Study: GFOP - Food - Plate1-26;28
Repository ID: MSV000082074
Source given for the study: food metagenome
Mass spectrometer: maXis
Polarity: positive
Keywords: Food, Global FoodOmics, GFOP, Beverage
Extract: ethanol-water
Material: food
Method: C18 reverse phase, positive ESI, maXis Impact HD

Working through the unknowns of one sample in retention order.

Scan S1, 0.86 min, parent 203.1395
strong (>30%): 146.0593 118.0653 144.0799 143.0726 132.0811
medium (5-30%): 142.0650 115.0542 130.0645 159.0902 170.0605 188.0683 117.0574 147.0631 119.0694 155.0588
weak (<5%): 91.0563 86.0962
Ion formula C9H19N2O3+; adduct and structure open. Some main peaks are unassigned, so the spectrum may be mixed.

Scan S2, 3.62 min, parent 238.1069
strong (>30%): 120.0804 [C8H10N+]
medium (5-30%): 103.0552 [C8H7+] 121.0837
weak (<5%): 166.0837 104.0582
Best ion formula, uncertain: C12H16NO4+. This ion alone may not settle the call.

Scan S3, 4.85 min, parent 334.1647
strong (>30%): 165.0549 [C9H9O3+]
medium (5-30%): 217.0487 [C12H9O4+] 189.0533 302.1398 [C17H20NO4+ (loss of CH4O)] 149.0240 [C8H5O3+] 187.0386 [C11H7O3+] 131.0491 [C9H7O+] 150.0320 [C8H6O3+•] 112.0759 [C6H10NO+] 159.0443 [C10H7O2+] 161.0590 [C10H9O2+] 135.0436 [C8H7O2+] 188.0482 274.1394 138.0907 [C8H12NO+] 166.0580 86.0987
weak (<5%): 218.0511 160.0500 273.1366 85.0877 103.0555 303.1419 273.0919
[M+H]+ of C18H23NO5; best candidate, uncertain: COC(c1ccc2c(c1)OCO2)C(O)C=CC(=O)N1CCCCC1. Likely class: Benzodioxoles.
Candidates for C18H23NO5 [M+H]+, with the chance of each: 56% COC(c1ccc2c(c1)OCO2)C(O)C=CC(=O)N1CCCCC1 | 44% other

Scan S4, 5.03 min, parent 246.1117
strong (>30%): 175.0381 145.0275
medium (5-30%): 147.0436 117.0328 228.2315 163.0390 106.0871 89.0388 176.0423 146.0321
Fragments with one fitting formula: 89.0388 C7H5+.

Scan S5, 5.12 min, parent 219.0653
strong (>30%): 135.0437 [C8H7O2+ (loss of C4H4O2)] 115.0540 [C9H7+] 143.0499 [C10H7O+ (loss of C2H4O3)]
medium (5-30%): 201.0553 [C12H9O3+ (loss of H2O)] 171.0454 173.0573 103.0538 [C8H7+] 116.0550 131.0052 131.0533 159.0435 [C10H7O2+ (loss of C2H4O2)] 149.0136 93.0350
weak (<5%): 136.0438
[M+H]+ of C12H10O4; best candidate, uncertain: Piperic Acid, O=C(O)C=CC=Cc1ccc2c(c1)OCO2. Likely class: Benzodioxoles.
Candidates for C12H10O4 [M+H]+, with the chance of each: 52% Piperic Acid, O=C(O)C=CC=Cc1ccc2c(c1)OCO2 | 6% 4-(1,3-benzodioxol-5-ylmethylidene)oxolan-2-one, O=C1CC(=Cc2ccc3c(c2)OCO3)CO1 | 6% O=C(O)C=C1CCc2cc3c(cc21)OCO3 | 36% other

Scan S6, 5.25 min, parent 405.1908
strong (>30%): 135.0435 [C8H7O2+] 181.0857 [C10H13O3+]
medium (5-30%): 136.0476 182.0890 207.0997 163.0755 [C10H11O2+] 222.1610 233.1170 [C14H17O3+] 195.1012 [C11H15O3+] 148.0520 149.0592 [C9H9O2+] 354.1454 187.0758 [C12H11O2+] 166.0637 133.0639 161.0584 151.0748 [C9H11O2+]
weak (<5%): 201.0917 [C13H13O2+] 189.0889 251.1283 [C14H19O4+] 171.0816 145.0621 190.0999 202.0974 221.1179 137.0534 218.0952 176.0819
[M+H]+ of C22H28O7; best candidate, uncertain: dihydroclusin, COc1cc(CC(CO)C(CO)Cc2ccc3c(c2)OCO3)cc(OC)c1OC.
Candidates for C22H28O7 [M+H]+, with the chance of each: 68% dihydroclusin, COc1cc(CC(CO)C(CO)Cc2ccc3c(c2)OCO3)cc(OC)c1OC | 32% other

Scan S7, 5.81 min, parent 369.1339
strong (>30%): 165.0542 [C9H9O3+] 135.0438 [C8H7O2+]
medium (5-30%): 166.0571 173.0651 136.0477 203.0694
[M+H]+ of C21H20O6; best candidate, uncertain: curcumin, COc1cc(C=CC(=O)CC(=O)C=Cc2ccc(O)c(OC)c2)ccc1O. This scan alone may not settle the call.
Candidates for C21H20O6 [M+H]+, with the chance of each: 64% curcumin, COc1cc(C=CC(=O)CC(=O)C=Cc2ccc(O)c(OC)c2)ccc1O | 36% other

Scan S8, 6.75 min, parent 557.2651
strong (>30%): 201.0543 [C12H9O3+] 272.1283 [C16H18NO3+] 286.1429 [C17H20NO3+]
medium (5-30%): 135.0445 [C8H7O2+] 472.1756 [C28H26NO6+ (loss of C5H11N)] 227.0691 373.1056 178.0872 [C10H12NO2+] 296.1287 [C18H18NO3+] 401.1006 [C24H17O6+] 273.1284 [C20H17O+] 486.1877 287.1457 202.0570 444.1818 [C27H26NO5+] 322.1439 [C20H20NO3+] 260.1273 [C15H18NO3+] 112.0765 [C6H10NO+] 324.1284 242.2866 149.0248 161.0577 274.1396 345.1104 246.1117 [C14H16NO3+] 298.1492 312.1577 473.1826
C33H37N2O6+; most likely C33H36N2O6 as [M+H]+. No structure assigned. Likely class: Benzodioxoles.
Candidates for C33H36N2O6 [M+H]+, with the chance of each: 14% O=C(C=CC1C(c2ccc3c(c2)OCO3)C(C=CC(=O)N2CCCC2)C1c1ccc2c(c1)OCO2)N1CCCCC1 (in silico) | 6% Dipiperamide C, O=C(C1C(C=Cc2ccc3c(c2)OCO3)C(C=Cc2ccc3c(c2)OCO3)C1C(=O)N1CCCC1)N1CCCCC1 | 3% O=C(C1C=CC(c2ccc3c(c2)OCO3)C(C(=O)N2CCCC2)C1C=Cc1ccc2c(c1)OCO2)N1CCCCC1 (in silico) | 77% other

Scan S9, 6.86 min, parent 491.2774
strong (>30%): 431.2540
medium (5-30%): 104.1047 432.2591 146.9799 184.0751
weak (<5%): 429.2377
Best ion formula, uncertain: C29H40NaO5+.

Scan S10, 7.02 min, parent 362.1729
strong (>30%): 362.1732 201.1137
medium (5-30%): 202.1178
Ion formula C21H25NNaO3+; adduct and structure open. This ion alone may not settle the call.

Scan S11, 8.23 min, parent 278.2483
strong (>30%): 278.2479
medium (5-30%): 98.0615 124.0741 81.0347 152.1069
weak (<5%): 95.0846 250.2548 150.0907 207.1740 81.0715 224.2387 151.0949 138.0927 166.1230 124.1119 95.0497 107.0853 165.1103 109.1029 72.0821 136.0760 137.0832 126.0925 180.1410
Ion formula C18H32NO+; adduct and structure open. This scan alone may not settle the call.

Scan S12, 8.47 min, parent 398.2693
strong (>30%): 135.0438 [C8H7O2+] 398.2688 [C25H36NO3+ precursor]
medium (5-30%): 276.2326 [C18H30NO+] 313.1793 [C20H25O3+ (loss of C5H11N)] 161.0594 [C10H9O2+] 98.0973 [C6H12N+] 112.0765 [C6H10NO+] 136.0481 131.0499 [C9H7O+] 86.0967 [C5H12N+]
weak (<5%): 138.0920 277.2336 175.0771 149.0616 145.0638 137.0584 315.1989
[M+H]+ of C25H35NO3; a weak lead is O=C(C=CCCCCCCCCC=Cc1ccc2c(c1)OCO2)N1CCCCC1 or something close to it. Likely class: Benzodioxoles.
Candidates for C25H35NO3 [M+H]+, with the chance of each: 55% O=C(C=CCCCCCCCCC=Cc1ccc2c(c1)OCO2)N1CCCCC1 | 45% other

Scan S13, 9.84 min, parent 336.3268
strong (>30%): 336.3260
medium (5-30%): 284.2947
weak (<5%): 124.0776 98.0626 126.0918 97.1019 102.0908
Formula candidates: C22H42NO+, score 0.70. If right, neutral C22H41NO, [M+H]+. Under C22H42NO+: fragment formulas: 284.2947 C18H38NO+, 126.0918 C7H12NO+, 97.1019 C7H13+.

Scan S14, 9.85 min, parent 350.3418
strong (>30%): 350.3419 [C23H44NO+ precursor]
medium (5-30%): 112.0760 [C6H10NO+] 86.0971 [C5H12N+] 154.1227 [C9H16NO+]
weak (<5%): 168.1384 [C10H18NO+] 182.1541 [C11H20NO+] 210.1852 [C13H24NO+] 140.1073 [C8H14NO+] 266.2472 [C17H32NO+ (loss of C6H12)] 196.1710 348.3222 294.2779 280.2656 238.2185 224.1992 113.0791 69.0703 [C5H9+] 308.2925 252.2349 142.1230 [C8H16NO+] 295.2823 87.1009 84.0777 97.1019 126.0891
Likely the lipid FA 18:1 amide of piperidine (C23H43NO, [M+H]+).
